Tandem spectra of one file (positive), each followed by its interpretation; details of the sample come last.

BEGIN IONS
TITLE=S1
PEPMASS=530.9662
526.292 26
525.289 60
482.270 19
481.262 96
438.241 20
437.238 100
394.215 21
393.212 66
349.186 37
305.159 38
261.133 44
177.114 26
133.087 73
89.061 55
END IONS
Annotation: Fragments with one fitting formula: 89.061 C4H9O2+. Commonly read as 89.061 (polyethylene glycol unit), though other structures fit. Formula: undetermined. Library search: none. Observed at 4.1 min.

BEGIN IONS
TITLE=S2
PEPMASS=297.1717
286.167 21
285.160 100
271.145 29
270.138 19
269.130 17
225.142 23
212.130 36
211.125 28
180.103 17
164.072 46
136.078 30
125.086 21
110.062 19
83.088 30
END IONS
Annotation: Fragments with one fitting formula: 83.088 C6H11+. Formula: undetermined. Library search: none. Observed at 4.1 min.

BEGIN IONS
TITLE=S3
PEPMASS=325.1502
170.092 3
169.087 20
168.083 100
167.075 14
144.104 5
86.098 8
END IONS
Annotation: Best ion formula, uncertain: C17H22N2NaO3+. This ion alone may not settle the call. Observed at 4.1 min.
Annotated peaks: 86.098: C5H12N+; 144.104: C7H14NO2+; 168.083: C12H10N+

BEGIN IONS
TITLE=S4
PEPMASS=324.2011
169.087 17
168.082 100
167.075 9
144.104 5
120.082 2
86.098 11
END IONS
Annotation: Fragments with one fitting formula: 86.098 C5H12N+. Candidate ion formulas, none certain: C14H30NO7+, score 0.38. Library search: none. Observed at 4.1 min.

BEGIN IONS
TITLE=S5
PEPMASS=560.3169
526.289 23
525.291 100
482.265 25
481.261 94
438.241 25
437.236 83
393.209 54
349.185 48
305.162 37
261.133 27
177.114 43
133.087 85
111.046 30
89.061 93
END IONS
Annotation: Tentatively Glu-CA, CC(CCC(=O)NC(CCC(=O)O)C(=O)O)C1CCC2C3C(O)CC4CC(O)CCC4(C)C3CC(O)C12C or a related isomer (C29H47NO8, [M+Na]+). This ion alone may not settle the call. Observed at 4.1 min.
Annotated peaks: 111.046: C6H7O2+; 437.236: C27H33O5+

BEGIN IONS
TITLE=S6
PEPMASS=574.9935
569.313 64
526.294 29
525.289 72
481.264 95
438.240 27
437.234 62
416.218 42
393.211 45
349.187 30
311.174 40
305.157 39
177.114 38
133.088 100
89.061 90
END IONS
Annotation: Fragments with one fitting formula: 89.061 C4H9O2+. Commonly read as 89.061 (polyethylene glycol unit), though other structures fit. Formula: undetermined. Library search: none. Observed at 4.2 min.

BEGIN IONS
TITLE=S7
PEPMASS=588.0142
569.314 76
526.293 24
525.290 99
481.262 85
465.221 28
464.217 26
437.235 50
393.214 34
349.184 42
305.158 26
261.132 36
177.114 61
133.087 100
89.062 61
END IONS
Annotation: Fragments with one fitting formula: 89.062 C4H9O2+. Commonly read as 89.062 (polyethylene glycol unit), though other structures fit. Formula: undetermined. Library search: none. Observed at 4.2 min.

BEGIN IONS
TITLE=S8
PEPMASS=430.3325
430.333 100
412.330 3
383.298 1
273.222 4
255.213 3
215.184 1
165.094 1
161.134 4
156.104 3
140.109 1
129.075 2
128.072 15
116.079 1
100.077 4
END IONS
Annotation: Likely formula C27H43NO3 ([M+H]+, ion C27H44NO3+). Likely class: Steroids and steroid derivatives. Observed at 4.2 min.
Annotated peaks: 100.077: C5H10NO+; 128.072: C6H10NO2+; 140.109: C8H14NO+; 156.104: C8H14NO2+; 161.134: C12H17+; 165.094: C10H13O2+; 255.213: C19H27+; 273.222: C19H29O+; 383.298: C26H39O2+; 412.330: C27H42NO2+; 430.333: C27H44NO3+ (precursor)

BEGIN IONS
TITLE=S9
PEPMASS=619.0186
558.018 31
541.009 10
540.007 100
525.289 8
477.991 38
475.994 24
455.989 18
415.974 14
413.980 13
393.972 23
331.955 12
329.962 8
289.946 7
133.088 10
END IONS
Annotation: Reads as inorganic or metal-containing ion. Observed at 4.3 min.

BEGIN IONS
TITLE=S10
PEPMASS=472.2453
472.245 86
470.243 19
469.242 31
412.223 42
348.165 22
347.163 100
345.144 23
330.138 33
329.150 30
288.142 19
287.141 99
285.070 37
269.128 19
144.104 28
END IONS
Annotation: Likely formula C25H33N3O6 ([M+H]+, ion C25H34N3O6+). Likely class: Tetrapyrroles and derivatives. Observed at 4.3 min.
Annotated peaks: 144.104: C7H14NO2+; 287.141: C16H19N2O3+; 329.150: C18H21N2O4+; 330.138: C18H20NO5+; 345.144: C18H21N2O5+; 347.163: C18H23N2O5+; 412.223: C23H30N3O4+

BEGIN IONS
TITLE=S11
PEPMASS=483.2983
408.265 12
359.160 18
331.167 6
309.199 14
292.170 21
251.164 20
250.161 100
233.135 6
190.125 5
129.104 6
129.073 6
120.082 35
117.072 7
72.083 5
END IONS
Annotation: Likely formula C27H38N4O4 ([M+H]+, ion C27H39N4O4+). Observed at 4.4 min.
Annotated peaks: 72.083: C4H10N+; 117.072: C9H9+; 120.082: C8H10N+; 129.073: C10H9+; 129.104: C6H13N2O+; 190.125: C12H16NO+; 233.135: C18H17+; 250.161: C18H20N+; 331.167: C18H23N2O4+; 408.265: C25H34N3O2+

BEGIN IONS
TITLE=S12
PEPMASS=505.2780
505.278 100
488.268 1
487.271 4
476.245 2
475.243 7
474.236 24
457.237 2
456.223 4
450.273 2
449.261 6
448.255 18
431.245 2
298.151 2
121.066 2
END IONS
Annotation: Likely formula C27H38N4O4 ([M+Na]+, ion C27H38N4NaO4+). This ion alone may not settle the call. Observed at 4.4 min.
Annotated peaks: 121.066: C8H9O+; 448.255: C26H35NNaO4+; 450.273: C25H37N3NaO3+; 474.236: C26H33N3NaO4+; 487.271: C27H36N4NaO3+; 505.278: C27H38N4NaO4+ (precursor)

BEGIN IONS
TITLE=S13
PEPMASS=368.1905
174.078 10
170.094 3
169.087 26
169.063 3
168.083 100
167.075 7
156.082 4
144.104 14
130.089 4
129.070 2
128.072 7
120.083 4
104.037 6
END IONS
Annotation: Likely formula C19H29NO4S ([M+H]+, ion C19H30NO4S+). This scan alone may not settle the call. Observed at 4.6 min.
Annotated peaks: 104.037: C3H6NO3+; 120.083: C8H10N+; 128.072: C6H10NO2+; 130.089: C6H12NO2+; 144.104: C7H14NO2+; 167.075: C6H15O3S+; 168.083: C12H10N+; 174.078: C7H12NO4+

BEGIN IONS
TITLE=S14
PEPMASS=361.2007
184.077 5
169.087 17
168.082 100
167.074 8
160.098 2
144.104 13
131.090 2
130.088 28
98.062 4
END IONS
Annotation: Best ion formula, uncertain: C19H30NaO5+. This ion alone may not settle the call. Some main peaks are unassigned, so the spectrum may be mixed. Observed at 4.6 min.

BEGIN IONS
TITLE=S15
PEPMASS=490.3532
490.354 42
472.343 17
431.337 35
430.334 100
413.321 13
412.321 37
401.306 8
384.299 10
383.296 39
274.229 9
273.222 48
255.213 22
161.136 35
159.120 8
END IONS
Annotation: Likely formula C29H47NO5 ([M+H]+, ion C29H48NO5+). Observed at 4.7 min.
Ranked candidates for C29H47NO5 [M+H]+: CC(=O)OC1CC(CO)CNC12OC1CC3C4CCC5CC(O)CCC5(C)C4CCC3(C)C1C2C (in silico): 17%; not listed: 83%
Annotated peaks: 159.120: C12H15+; 161.136: C12H17+; 255.213: C19H27+; 273.222: C19H29O+; 383.296: C26H39O2+; 401.306: C26H41O3+; 430.334: C27H44NO3+; 472.343: C29H46NO4+; 490.354: C29H48NO5+ (precursor)

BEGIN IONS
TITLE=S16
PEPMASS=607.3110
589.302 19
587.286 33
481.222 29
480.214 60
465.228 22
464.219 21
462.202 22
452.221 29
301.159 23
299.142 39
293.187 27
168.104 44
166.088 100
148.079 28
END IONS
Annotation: Likely formula C33H42N4O7 ([M+H]+, ion C33H43N4O7+). Observed at 4.7 min.
Annotated peaks: 148.079: C9H10NO+; 166.088: C9H12NO2+; 168.104: C9H14NO2+; 299.142: C17H19N2O3+; 452.221: C25H30N3O5+; 462.202: C26H28N3O5+; 464.219: C26H30N3O5+; 465.228: C28H33O6+; 480.214: C26H30N3O6+; 589.302: C33H41N4O6+

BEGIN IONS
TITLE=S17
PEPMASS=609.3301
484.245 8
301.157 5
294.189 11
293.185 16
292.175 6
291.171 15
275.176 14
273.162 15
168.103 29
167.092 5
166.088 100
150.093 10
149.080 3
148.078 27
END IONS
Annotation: Likely formula C33H44N4O7 ([M+H]+, ion C33H45N4O7+). Observed at 4.7 min.
Ranked candidates for C33H44N4O7 [M+H]+: CCC1=C(C)C(Cc2[nH]c(Cc3[nH]c(CC4NC(=O)C(C)=C4CCO)c(C)c3CCC(=O)O)c(CCC(=O)O)c2C)NC1=O: 10%; not listed: 90%
Annotated peaks: 148.078: C9H10NO+; 150.093: C9H12NO+; 166.088: C9H12NO2+; 168.103: C9H14NO2+; 273.162: C16H21N2O2+; 293.185: C11H25N4O5+; 294.189: C20H24NO+; 484.245: C26H34N3O6+

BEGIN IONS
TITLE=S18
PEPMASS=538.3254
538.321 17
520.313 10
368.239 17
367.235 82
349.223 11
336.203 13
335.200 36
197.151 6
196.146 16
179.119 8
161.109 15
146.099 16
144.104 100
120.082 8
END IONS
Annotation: Likely COC(=O)NC(C(=O)NNCC(O)C(Cc1ccccc1)NC(=O)C(NC(=O)OC)C(C)(C)C)C(C)(C)C (C26H43N5O7, [M+H]+). Likely class: Carboxylic acids and derivatives. Observed at 4.7 min.
Ranked candidates for C26H43N5O7 [M+H]+: COC(=O)NC(C(=O)NNCC(O)C(Cc1ccccc1)NC(=O)C(NC(=O)OC)C(C)(C)C)C(C)(C)C: 76%; not listed: 24%
Annotated peaks: 120.082: C8H10N+; 144.104: C7H14NO2+; 146.099: C10H12N+; 161.109: C10H13N2+; 179.119: C10H15N2O+; 196.146: C10H18N3O+; 367.235: C18H31N4O4+; 520.313: C26H42N5O6+

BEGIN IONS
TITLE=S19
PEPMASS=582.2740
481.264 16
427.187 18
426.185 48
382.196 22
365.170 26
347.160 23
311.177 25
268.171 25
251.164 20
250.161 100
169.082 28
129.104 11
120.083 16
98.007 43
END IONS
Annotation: Tentatively CNC(=O)NC(C(=O)NC(Cc1ccccc1)CC(O)C(Cc1ccccc1)NC(=O)OCc1cncs1)C(C)C (C30H39N5O5S, [M+H]+). Observed at 4.8 min.
Ranked candidates for C30H39N5O5S [M+H]+: CNC(=O)NC(C(=O)NC(Cc1ccccc1)CC(O)C(Cc1ccccc1)NC(=O)OCc1cncs1)C(C)C: 65%; not listed: 35%
Annotated peaks: 98.007: C4H4NS+; 120.083: C8H10N+; 129.104: C6H13N2O+

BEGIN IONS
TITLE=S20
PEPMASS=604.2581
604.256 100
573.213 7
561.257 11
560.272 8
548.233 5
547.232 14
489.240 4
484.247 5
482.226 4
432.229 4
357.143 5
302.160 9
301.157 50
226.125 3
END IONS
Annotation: Tentatively CNC(=O)NC(C(=O)NC(Cc1ccccc1)CC(O)C(Cc1ccccc1)NC(=O)OCc1cncs1)C(C)C (C30H39N5O5S, [M+Na]+). This ion alone may not settle the call. Observed at 4.8 min.
Annotated peaks: 547.232: C29H36N2NaO5S+; 560.272: C29H39N5NaO3S+; 561.257: C29H38N4NaO4S+; 573.213: C29H34N4NaO5S+; 604.256: C30H39N5NaO5S+ (precursor)

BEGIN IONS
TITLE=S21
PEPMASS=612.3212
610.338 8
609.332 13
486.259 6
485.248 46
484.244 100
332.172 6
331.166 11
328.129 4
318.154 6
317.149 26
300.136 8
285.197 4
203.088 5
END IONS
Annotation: Candidate ion formulas, none certain: C27H50NO14+, score 0.11. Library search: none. Observed at 4.9 min.

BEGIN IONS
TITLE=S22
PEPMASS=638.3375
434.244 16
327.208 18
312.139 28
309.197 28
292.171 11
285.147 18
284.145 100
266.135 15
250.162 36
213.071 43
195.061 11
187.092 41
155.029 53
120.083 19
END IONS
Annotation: Likely formula C34H47N5O5S ([M+H]+, ion C34H48N5O5S+). Likely class: Carboxylic acids and derivatives. Observed at 4.9 min.
Ranked candidates for C34H47N5O5S [M+H]+: CC(=O)NC(Cc1ccccc1)C(O)CC(Cc1ccccc1)NC(=O)C(NC(=O)N(C)Cc1csc(C(C)(C)O)n1)C(C)C (in silico): 12%; CC(=O)NC(Cc1ccccc1)CC(O)C(Cc1ccccc1)NC(=O)C(NC(=O)N(C)Cc1csc(C(C)(C)O)n1)C(C)C (in silico): 4%; not listed: 84%
Annotated peaks: 120.083: C8H10N+; 155.029: C6H7N2OS+; 187.092: C8H15N2OS+; 195.061: C9H11N2OS+; 266.135: C13H20N3OS+

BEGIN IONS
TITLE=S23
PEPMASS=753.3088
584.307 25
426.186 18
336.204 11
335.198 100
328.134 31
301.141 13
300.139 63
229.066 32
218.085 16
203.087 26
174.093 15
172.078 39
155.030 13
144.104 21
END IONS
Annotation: Tentatively CC(C)C(NC(=O)N(C)Cc1csc(C(C)(C)OO)n1)C(=O)NC(Cc1ccccc1)CC(O)C(Cc1ccccc1)NC(=O)OCc1cncs1 or a related isomer (C37H48N6O7S2, [M+H]+). Observed at 4.9 min.
Ranked candidates for C37H48N6O7S2 [M+H]+: CC(C)C(NC(=O)N(C)Cc1csc(C(C)(O)CO)n1)C(=O)NC(Cc1ccccc1)CC(O)C(Cc1ccccc1)NC(=O)OCc1cncs1: 9%; CC(C)C(NC(=O)N(C)Cc1csc(C(C)(C)OO)n1)C(=O)NC(Cc1ccccc1)CC(O)C(Cc1ccccc1)NC(=O)OCc1cncs1: 4%; not listed: 87%
Annotated peaks: 144.104: C7H14NO2+; 172.078: C11H10NO+; 174.093: C11H12NO+

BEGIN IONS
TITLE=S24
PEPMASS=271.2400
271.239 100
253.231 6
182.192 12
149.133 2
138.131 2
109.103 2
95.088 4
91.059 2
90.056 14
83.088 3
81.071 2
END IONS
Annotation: Best ion formula, uncertain: C15H31N2O2+. Observed at 4.9 min.
Annotated peaks: 81.071: C6H9+; 83.088: C6H11+; 90.056: C3H8NO2+; 95.088: C7H11+; 109.103: C8H13+; 149.133: C11H17+; 182.192: C12H24N+; 253.231: C15H29N2O+; 271.239: C15H31N2O2+ (precursor)

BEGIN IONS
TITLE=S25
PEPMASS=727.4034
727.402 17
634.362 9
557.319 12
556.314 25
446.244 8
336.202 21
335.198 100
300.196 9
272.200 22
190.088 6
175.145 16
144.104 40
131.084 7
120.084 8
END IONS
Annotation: Formula: undetermined. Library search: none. Observed at 5.0 min.

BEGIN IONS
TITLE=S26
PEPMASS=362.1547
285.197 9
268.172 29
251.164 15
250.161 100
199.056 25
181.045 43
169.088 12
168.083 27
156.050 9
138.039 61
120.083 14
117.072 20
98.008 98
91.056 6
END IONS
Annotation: Candidate ion formulas, none certain: C18H24N3O3S+, score 0.54. The first would be C18H23N3O3S as [M+H]+. Under C18H24N3O3S+: assigned ions: 268.172 C18H22NO+, 181.045 C8H9N2OS+, 156.050 C7H10NOS+, 138.039 C7H8NS+, 120.083 C8H10N+, 117.072 C9H9+, 98.008 C4H4NS+, 91.056 C7H7+. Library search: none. Observed at 5.0 min.

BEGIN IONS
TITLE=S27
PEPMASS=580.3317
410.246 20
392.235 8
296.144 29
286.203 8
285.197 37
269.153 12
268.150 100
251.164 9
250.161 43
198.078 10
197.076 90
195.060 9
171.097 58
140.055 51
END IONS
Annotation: Tentatively CC(C)c1nc(CN(C)C(=O)NC(C(=O)NC(Cc2ccccc2)CC(O)C(N)Cc2ccccc2)C(C)C)cs1 or a related isomer (C32H45N5O3S, [M+H]+). Likely class: Carboxylic acids and derivatives. Observed at 5.0 min.
Ranked candidates for C32H45N5O3S [M+H]+: CC(C)c1nc(CN(C)C(=O)NC(C(=O)NC(Cc2ccccc2)CC(O)C(N)Cc2ccccc2)C(C)C)cs1: 48%; not listed: 52%
Annotated peaks: 140.055: C7H10NS+; 171.097: C8H15N2S+; 195.060: C9H11N2OS+; 197.076: C9H13N2OS+; 268.150: C13H22N3OS+; 392.235: C24H30N3O2+

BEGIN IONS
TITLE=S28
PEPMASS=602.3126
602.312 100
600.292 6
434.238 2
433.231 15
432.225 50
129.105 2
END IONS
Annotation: Tentatively CC(C)c1nc(CN(C)C(=O)NC(C(=O)NC(Cc2ccccc2)CC(O)C(N)Cc2ccccc2)C(C)C)cs1 (C32H45N5O3S, [M+Na]+). Likely class: Carboxylic acids and derivatives. Observed at 5.0 min.
Ranked candidates for C32H45N5O3S [M+Na]+: CC(C)c1nc(CN(C)C(=O)NC(C(=O)NC(Cc2ccccc2)CC(O)C(N)Cc2ccccc2)C(C)C)cs1: 70%; not listed: 30%
Annotated peaks: 129.105: C6H13N2O+; 602.312: C32H45N5NaO3S+ (precursor)

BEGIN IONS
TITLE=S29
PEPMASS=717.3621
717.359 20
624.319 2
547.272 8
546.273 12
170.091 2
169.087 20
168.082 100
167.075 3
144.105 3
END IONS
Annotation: Formula: undetermined. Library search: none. Observed at 5.1 min.

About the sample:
Sample origin: Homo sapiens
Mass spectrometer: maXis
Preparation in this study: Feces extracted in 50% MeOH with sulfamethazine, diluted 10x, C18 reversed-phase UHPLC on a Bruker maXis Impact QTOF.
Run details: material: feces; treatment: no buffer; method: C18 RP-UHPLC, Bruker maXis Impact; extract: 50% methanol; clinical group: HIV infection with opioid and methamphetamine addiction
Title: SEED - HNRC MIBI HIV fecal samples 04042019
